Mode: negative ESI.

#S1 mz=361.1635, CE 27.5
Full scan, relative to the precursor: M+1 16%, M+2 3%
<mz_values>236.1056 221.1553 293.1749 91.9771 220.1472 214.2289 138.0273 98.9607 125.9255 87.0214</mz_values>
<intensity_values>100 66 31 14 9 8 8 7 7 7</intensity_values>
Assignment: Not annotated. Retention 11.8 min.

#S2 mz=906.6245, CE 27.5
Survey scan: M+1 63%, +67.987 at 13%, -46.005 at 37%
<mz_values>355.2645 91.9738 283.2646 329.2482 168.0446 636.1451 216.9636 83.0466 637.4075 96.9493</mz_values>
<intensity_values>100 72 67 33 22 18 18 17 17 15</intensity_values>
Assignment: Best ion formula, uncertain: C51H89NO10P-. This scan alone may not settle the call. Retention 11.7 min.
Peak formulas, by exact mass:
  m/z 637.4075 C32H62O10P-
  m/z 329.2482 C22H33O2-
  m/z 283.2646 C18H35O2-
  m/z 168.0446 C4H11NO4P-

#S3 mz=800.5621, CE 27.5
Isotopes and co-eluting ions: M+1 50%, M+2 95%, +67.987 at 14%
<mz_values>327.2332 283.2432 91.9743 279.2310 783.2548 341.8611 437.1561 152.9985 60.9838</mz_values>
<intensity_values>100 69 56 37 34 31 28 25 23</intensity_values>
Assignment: A weak lead: PE O-42:8, C47H80NO7P, [M-H]-. Retention 11.8 min.

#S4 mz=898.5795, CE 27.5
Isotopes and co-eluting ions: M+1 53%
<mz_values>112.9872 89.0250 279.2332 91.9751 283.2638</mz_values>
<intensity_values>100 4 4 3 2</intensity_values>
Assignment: The ion is C46H86NNaO12P-. This ion alone may not settle the call. Retention 11.1 min.

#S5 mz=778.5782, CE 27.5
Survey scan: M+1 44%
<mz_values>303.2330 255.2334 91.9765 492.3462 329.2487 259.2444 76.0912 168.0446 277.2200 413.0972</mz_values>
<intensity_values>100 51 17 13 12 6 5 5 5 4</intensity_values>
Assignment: Ion C45H81NO7P-, likely [M-H]- of C45H82NO7P; structure open. Likely class: Glycerophospholipids. Retention 10.2 min.
Peak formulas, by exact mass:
  m/z 492.3462 C25H51NO6P-
  m/z 329.2487 C22H33O2-
  m/z 303.2330 C20H31O2-
  m/z 277.2200 C18H29O2-
  m/z 259.2444 C19H31-
  m/z 255.2334 C16H31O2-
  m/z 168.0446 C4H11NO4P-

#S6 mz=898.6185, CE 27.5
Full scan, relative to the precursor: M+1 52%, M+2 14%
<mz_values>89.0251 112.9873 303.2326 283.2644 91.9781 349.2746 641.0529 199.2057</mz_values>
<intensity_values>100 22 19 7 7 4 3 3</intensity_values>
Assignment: Best ion formula, uncertain: C49H89NO11P-. This ion alone may not settle the call. Retention 10.8 min.
Peak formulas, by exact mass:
  m/z 303.2326 C20H31O2-
  m/z 283.2644 C18H35O2-
  m/z 112.9873 C4HO4-
  m/z 89.0251 C3H5O3-

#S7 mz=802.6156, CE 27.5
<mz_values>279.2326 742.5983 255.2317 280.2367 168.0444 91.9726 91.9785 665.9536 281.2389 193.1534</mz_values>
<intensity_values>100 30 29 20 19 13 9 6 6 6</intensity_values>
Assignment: [M+HCOO]- of SM 38:2;O2, C43H85N2O6P. The selected precursor is its M+1 isotope peak. The spectrum may be mixed. Retention 10.9 min.

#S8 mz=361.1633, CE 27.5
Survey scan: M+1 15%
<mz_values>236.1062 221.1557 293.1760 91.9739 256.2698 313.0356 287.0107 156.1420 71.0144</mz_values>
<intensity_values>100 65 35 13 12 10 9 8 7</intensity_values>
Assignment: Fragments with one fitting formula: 71.0144 C3H3O2-. Formula candidates: C20H25O6-, score 0.34. Retention 11.4 min.

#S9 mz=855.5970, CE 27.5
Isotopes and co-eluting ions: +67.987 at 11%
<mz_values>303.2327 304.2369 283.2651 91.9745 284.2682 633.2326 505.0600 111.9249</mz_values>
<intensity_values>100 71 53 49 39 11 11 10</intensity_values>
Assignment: Likely the lipid PC 38:4 (C46H84NO8P, [M+HCOO]-). The selected precursor is its M+1 isotope peak. Retention 11.7 min.

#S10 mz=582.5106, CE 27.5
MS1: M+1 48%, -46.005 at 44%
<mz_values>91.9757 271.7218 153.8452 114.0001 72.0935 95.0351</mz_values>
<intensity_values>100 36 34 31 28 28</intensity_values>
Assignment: Best ion formula, uncertain: C35H68NO5-. Retention 10.5 min.

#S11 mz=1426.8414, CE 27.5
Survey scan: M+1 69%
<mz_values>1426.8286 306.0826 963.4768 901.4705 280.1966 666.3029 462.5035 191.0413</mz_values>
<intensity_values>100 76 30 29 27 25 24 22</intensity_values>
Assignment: Ion C69H124N3O27-, likely [M-H]- of C69H125N3O27; structure open. Likely class: Sphingolipids. This scan alone may not settle the call. Retention 10.6 min.
Peak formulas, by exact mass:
  m/z 963.4768 C41H75N2O23-
  m/z 462.5035 C32H64N-
  m/z 306.0826 C11H16NO9-
  m/z 280.1966 C19H24N2-•
Chance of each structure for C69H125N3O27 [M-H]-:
  CCCCCCCCCCCCCC=CC(O)C(COC1OC(CO)C(OC2OC(CO)C(OC3OC(CO)C(O)C(O)C3NC(C)=O)C(OC3(C(=O)O)CC(O)C(NC(=O)CO)C(C(O)C(O)CO)O3)C2O)C(O)C1O)NC(=O)CCCCCCCCCCCCCCCCCCC 0.21
  not listed 0.79

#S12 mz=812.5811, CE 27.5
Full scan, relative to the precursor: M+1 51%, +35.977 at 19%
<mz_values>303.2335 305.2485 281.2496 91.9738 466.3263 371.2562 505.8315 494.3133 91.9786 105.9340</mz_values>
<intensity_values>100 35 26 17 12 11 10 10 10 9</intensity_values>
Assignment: A weak lead: PC O-36:4, C44H82NO7P, [M+HCOO]-. Retention 10.5 min.
Peak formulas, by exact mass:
  m/z 466.3263 C27H47O4P-•
  m/z 371.2562 C17H40O6P-
  m/z 305.2485 C20H33O2-
  m/z 303.2335 C20H31O2-
  m/z 281.2496 C18H33O2-

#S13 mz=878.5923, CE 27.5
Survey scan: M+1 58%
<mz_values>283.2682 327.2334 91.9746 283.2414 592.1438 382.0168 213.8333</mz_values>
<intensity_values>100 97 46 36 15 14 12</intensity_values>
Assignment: Best ion formula, uncertain: C49H85NO10P-. This scan alone may not settle the call. Retention 10.9 min.

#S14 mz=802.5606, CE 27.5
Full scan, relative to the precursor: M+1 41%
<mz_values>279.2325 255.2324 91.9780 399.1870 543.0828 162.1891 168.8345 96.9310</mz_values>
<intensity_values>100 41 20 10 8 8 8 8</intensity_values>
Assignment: Ion C43H81NO10P-, likely [M+HCOO]- of C42H80NO8P; structure open. Retention 11.4 min.
Peak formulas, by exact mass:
  m/z 279.2325 C18H31O2-
  m/z 255.2324 C16H31O2-

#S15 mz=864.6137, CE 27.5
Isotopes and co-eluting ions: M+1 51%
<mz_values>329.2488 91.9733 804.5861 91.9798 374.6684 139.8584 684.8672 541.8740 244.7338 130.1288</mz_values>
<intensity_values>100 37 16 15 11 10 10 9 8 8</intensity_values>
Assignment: Likely the lipid PC O-40:6 (C48H86NO7P, [M+HCOO]-). Retention 10.3 min.
Peak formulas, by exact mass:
  m/z 329.2488 C22H33O2-

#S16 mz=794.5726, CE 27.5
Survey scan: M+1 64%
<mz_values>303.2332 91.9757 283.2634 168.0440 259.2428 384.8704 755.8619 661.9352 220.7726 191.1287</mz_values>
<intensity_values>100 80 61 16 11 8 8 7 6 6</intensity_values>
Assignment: Ion C45H81NO8P-, likely [M-H]- of C45H82NO8P; structure open. Likely class: Glycerophospholipids. Retention 11.2 min.
Peak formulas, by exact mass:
  m/z 303.2332 C20H31O2-
  m/z 283.2634 C18H35O2-
  m/z 259.2428 C19H31-
  m/z 191.1287 C9H19O4-
  m/z 168.0440 C4H11NO4P-
Chance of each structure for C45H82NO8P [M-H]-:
  PE-NMe2(18:0/20:4(5Z,8Z,11Z,14Z)), CCCCCC=CCC=CCC=CCC=CCCCC(=O)OC(COC(=O)CCCCCCCCCCCCCCCCC)COP(=O)(O)OCCN(C)C 0.30
  PE-NMe2(20:4(8Z,11Z,14Z,17Z)/18:0), CCC=CCC=CCC=CCC=CCCCCCCC(=O)OCC(COP(=O)(O)OCCN(C)C)OC(=O)CCCCCCCCCCCCCCCCC 0.10
  not listed 0.60

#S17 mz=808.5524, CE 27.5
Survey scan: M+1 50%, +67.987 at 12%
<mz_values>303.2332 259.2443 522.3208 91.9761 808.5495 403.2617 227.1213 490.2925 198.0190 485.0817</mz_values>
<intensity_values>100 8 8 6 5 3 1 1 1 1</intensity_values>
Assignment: Ion C45H79NO9P-, likely [M-H]- of C45H80NO9P; structure open. Likely class: Glycerophospholipids. Retention 11.5 min.
Peak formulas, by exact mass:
  m/z 808.5495 C45H79NO9P- precursor
  m/z 522.3208 C25H49NO8P-
  m/z 303.2332 C20H31O2-
  m/z 259.2443 C19H31-
Chance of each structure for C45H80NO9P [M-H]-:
  CCCCCC=CCC=CCC=CCC=CCCCC(=O)OC(COC(C)=O)COP(=O)(O)OCCNC(=O)CCCCCCCCCCCCCCCCC 0.19
  CCCCCC=CCC=CCC=CCC=CCCCC(=O)OCC(COP(=O)(O)OCCNC(=O)CCCCCCCCCCCCCCCCC)OC(C)=O 0.12
  CCCCCC=CCC=CCC=CCC=CCCCC(=O)OCC(COP(=O)(O)OCCNC(=O)CCCCCCC)OC(=O)CCCCCCCCCCC 0.03
  CCCCCC=CCC=CCC=CCC=CCCCC(=O)OCC(COP(=O)(O)OCCNC(=O)CCCCC)OC(=O)CCCCCCCCCCCCC 0.03
  not listed 0.63

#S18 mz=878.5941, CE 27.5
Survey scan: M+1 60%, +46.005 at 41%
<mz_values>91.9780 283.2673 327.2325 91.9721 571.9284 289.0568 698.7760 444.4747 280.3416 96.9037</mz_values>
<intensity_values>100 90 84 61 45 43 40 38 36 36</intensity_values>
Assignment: Best ion formula, uncertain: C49H85NO10P-. This scan alone may not settle the call. Much of the strong signal is not assigned to this ion. Retention 11.3 min.

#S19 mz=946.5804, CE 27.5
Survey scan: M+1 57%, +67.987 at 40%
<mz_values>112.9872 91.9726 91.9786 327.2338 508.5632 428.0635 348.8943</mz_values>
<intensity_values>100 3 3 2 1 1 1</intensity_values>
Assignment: Best ion formula, uncertain: C52H85NO12P-. This scan alone may not settle the call. Retention 10.3 min.

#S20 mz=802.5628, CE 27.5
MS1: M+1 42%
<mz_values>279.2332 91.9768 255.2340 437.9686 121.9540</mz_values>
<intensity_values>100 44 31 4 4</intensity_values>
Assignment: Ion C43H81NO10P-, likely [M+HCOO]- of C42H80NO8P; structure open. Retention 10.7 min.
Peak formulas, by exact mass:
  m/z 279.2332 C18H31O2-
  m/z 255.2340 C16H31O2-

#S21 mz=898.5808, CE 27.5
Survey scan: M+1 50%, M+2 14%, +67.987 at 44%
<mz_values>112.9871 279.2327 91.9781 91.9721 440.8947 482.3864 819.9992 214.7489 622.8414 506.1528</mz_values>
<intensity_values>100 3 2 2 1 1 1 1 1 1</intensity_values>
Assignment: Best ion formula, uncertain: C46H86NNaO12P-. This ion alone may not settle the call. Retention 11.5 min.
Peak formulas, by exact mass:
  m/z 112.9871 C2H2NaO4-

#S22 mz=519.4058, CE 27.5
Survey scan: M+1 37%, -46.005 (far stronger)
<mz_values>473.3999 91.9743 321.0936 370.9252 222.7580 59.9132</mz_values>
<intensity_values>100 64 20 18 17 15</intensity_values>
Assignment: Best ion formula, uncertain: C32H55O5-. Retention 10.3 min.

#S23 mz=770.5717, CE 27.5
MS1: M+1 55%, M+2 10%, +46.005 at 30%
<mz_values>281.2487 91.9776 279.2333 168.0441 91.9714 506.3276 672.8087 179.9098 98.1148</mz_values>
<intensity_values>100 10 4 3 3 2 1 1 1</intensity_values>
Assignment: Ion C43H81NO8P-, likely [M-H]- of C43H82NO8P; structure open. Likely class: Glycerophospholipids. Retention 10.7 min.
Peak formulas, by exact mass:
  m/z 281.2487 C18H33O2-
Chance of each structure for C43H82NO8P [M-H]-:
  PE-NMe2(18:1(11Z)/18:1(9Z)), CCCCCCC=CCCCCCCCCCC(=O)OCC(COP(=O)(O)OCCN(C)C)OC(=O)CCCCCCCC=CCCCCCCCC 0.11
  not listed 0.89

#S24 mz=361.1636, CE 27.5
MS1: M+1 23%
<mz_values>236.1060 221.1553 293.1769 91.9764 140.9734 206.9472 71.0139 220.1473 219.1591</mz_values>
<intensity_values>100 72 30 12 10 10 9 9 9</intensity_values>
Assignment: Ion C18H26NaO6-, likely [M-H+HCOONa]- of C17H26O4; structure open. This ion alone may not settle the call. Retention 10.2 min.
Peak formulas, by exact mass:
  m/z 293.1769 C17H25O4- (loss of CHNaO2)
  m/z 236.1060 C13H16O4-•
  m/z 221.1553 C14H21O2-
  m/z 71.0139 C3H3O2-

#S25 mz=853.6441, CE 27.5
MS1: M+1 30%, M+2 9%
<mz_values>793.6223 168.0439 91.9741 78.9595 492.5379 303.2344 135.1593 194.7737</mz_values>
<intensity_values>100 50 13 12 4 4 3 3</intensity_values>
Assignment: Likely the lipid SM 42:4;O2 (C47H89N2O6P, [M+HCOO]-). Retention 11.1 min.
Peak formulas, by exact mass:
  m/z 793.6223 C46H86N2O6P- (loss of C2H4O2)
  m/z 168.0439 C4H11NO4P-
  m/z 78.9595 O3P-

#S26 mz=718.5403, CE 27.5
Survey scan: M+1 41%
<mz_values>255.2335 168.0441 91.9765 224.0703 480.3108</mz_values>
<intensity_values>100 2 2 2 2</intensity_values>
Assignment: Likely the lipid PE 34:0 (C39H78NO8P, [M-H]-). Retention 10.5 min.
Peak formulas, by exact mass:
  m/z 255.2335 C16H31O2-

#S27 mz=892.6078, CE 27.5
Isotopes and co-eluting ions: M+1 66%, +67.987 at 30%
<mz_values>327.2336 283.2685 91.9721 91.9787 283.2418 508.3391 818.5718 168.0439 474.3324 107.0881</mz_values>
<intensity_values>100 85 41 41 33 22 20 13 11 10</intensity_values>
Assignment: [M+CH3COO]- of PC 40:6, C48H84NO8P. Retention 10.4 min.

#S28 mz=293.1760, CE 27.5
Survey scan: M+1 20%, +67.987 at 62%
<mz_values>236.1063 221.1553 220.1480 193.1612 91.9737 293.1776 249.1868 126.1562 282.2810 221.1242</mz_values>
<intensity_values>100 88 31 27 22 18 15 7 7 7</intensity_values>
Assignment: [M-H]- of C17H26O4; probably CC(C)(C)C1=CC(O)(CCC(=O)O)C=C(C(C)(C)C)C1=O or a near isomer. Likely class: Prenol lipids. Retention 10.2 min.
Peak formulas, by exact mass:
  m/z 293.1776 C17H25O4- precursor
  m/z 249.1868 C16H25O2- (loss of CO2)
  m/z 236.1063 C13H16O4-•
  m/z 221.1553 C14H21O2- (loss of C3H4O2)
  m/z 220.1480 C14H20O2-•
  m/z 193.1612 C13H21O-
Chance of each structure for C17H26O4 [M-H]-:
  CC(C)(C)C1=CC(O)(CCC(=O)O)C=C(C(C)(C)C)C1=O 0.43
  not listed 0.57

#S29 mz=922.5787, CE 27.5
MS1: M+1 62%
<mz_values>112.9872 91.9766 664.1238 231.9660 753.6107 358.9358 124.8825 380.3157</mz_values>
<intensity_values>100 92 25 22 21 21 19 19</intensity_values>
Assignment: Best ion formula, uncertain: C48H86NNaO12P-. This ion alone may not settle the call. Retention 11.4 min.

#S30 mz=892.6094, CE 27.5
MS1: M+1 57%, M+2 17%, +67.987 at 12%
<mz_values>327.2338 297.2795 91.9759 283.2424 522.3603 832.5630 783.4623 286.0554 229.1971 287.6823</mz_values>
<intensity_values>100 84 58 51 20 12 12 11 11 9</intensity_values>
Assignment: Best ion formula, uncertain: C50H87NO10P-. Retention 11.5 min.
Peak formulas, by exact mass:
  m/z 832.5630 C48H81O9P-•
  m/z 297.2795 C19H37O2-
  m/z 283.2424 C21H31-
  m/z 229.1971 C17H25-

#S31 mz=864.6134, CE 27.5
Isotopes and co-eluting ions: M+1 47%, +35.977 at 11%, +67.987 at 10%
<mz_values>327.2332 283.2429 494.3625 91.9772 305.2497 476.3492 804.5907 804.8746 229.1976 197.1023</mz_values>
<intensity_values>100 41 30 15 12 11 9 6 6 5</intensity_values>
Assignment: Likely the lipid PC O-40:6 (C48H86NO7P, [M+HCOO]-). Retention 11.7 min.
Peak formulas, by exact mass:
  m/z 804.5907 C47H83NO7P- (loss of C2H4O2)
  m/z 476.3492 C29H48O5-•
  m/z 305.2497 C20H33O2-
  m/z 283.2429 C21H31-
  m/z 229.1976 C17H25-

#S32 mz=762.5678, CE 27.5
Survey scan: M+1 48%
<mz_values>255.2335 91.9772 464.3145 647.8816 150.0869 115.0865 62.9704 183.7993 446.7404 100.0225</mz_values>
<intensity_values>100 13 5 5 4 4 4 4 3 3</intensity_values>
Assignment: Ion C41H81NO9P-, likely [M+HCOO]- of C40H80NO7P; structure open. Likely class: Glycerophospholipids. This scan alone may not settle the call. Retention 11.6 min.
Peak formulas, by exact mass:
  m/z 464.3145 C23H47NO6P-
  m/z 255.2335 C16H31O2-

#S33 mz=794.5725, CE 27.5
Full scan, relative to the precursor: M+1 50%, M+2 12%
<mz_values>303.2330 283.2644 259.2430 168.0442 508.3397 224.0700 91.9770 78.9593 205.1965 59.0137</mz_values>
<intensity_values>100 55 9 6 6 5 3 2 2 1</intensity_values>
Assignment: Ion C45H81NO8P-, likely [M-H]- of C45H82NO8P; structure open. Likely class: Glycerophospholipids. Retention 10.8 min.
Peak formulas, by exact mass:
  m/z 508.3397 C25H51NO7P-
  m/z 303.2330 C20H31O2-
  m/z 283.2644 C18H35O2-
  m/z 259.2430 C19H31-
  m/z 224.0700 C7H15NO5P-
  m/z 168.0442 C4H11NO4P-
Chance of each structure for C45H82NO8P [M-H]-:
  PE-NMe2(18:0/20:4(5Z,8Z,11Z,14Z)), CCCCCC=CCC=CCC=CCC=CCCCC(=O)OC(COC(=O)CCCCCCCCCCCCCCCCC)COP(=O)(O)OCCN(C)C 0.30
  PE-NMe2(20:4(8Z,11Z,14Z,17Z)/18:0), CCC=CCC=CCC=CCC=CCCCCCCC(=O)OCC(COP(=O)(O)OCCN(C)C)OC(=O)CCCCCCCCCCCCCCCCC 0.10
  not listed 0.60

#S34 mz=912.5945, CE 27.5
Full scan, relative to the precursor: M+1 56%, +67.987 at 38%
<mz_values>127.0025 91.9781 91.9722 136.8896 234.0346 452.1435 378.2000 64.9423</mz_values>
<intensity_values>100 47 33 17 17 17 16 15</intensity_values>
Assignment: Best ion formula, uncertain: C47H88NNaO12P-. This ion alone may not settle the call. Retention 11.4 min.
Peak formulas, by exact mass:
  m/z 127.0025 C3H4NaO4-

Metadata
Sample origin: Mus musculus
Mass spectrometer: Thermo Q Exactive Orbitrap
Treatment: dimethyl fumarate
Material: blood plasma
Medium: control diet
This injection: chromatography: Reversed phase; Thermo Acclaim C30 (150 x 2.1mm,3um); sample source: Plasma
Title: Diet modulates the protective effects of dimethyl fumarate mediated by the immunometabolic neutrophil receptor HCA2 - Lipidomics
